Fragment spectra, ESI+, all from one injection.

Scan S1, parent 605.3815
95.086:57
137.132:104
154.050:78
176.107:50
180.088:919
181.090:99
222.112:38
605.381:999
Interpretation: Small ions: 95.086 C7H11+. It comes off at 11.2 min.

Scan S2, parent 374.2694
81.070:53 C6H9+
86.097:111 C5H12N+
91.055:79 C7H7+
93.070:58 C7H9+
95.050:59 C6H7O+
95.085:54 C7H11+
105.070:121 C8H9+
107.086:92 C8H11+
109.101:60 C8H13+
119.085:85 C9H11+
121.102:49
125.084:93
126.092:156 C7H12NO+
131.086:47 C10H11+
133.101:54
137.133:38
145.101:72 C11H13+
147.117:56 C11H15+
159.117:62 C12H15+
226.144:347 C12H20NO3+ (C11H16 lost)
243.174:50 C17H23O+ (C6H13NO2 lost)
374.269:999 precursor
Interpretation: C23H36NO3+; most likely C23H35NO3 as [M+H]+. No structure assigned. It comes off at 11.2 min.

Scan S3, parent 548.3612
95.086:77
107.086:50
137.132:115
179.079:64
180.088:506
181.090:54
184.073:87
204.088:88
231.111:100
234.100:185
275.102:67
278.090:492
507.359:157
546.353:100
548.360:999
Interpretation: Small ions: 107.086 C8H11+, 95.086 C7H11+. It comes off at 11.2 min.

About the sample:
Sample origin: Tethya (sponge)
Study design: Marine sponges of many genera from several tropical locations were profiled by LC-MS/MS to study bromotyrosine alkaloids and their link to the microbiome. The design is observational, comparing sponge genera, with technical replicate injections per specimen.
Preparation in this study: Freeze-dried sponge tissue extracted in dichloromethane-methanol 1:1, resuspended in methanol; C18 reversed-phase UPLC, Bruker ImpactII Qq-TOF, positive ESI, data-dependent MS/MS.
Run details: material: frozen sponge tissue; setting: Solomon Islands; extract: dichloromethane-methanol (1:1); method: C18 reversed phase, positive ESI, Bruker ImpactII Qq-TOF
Title: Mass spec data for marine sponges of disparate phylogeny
Tags: Marine sponge, Natural products
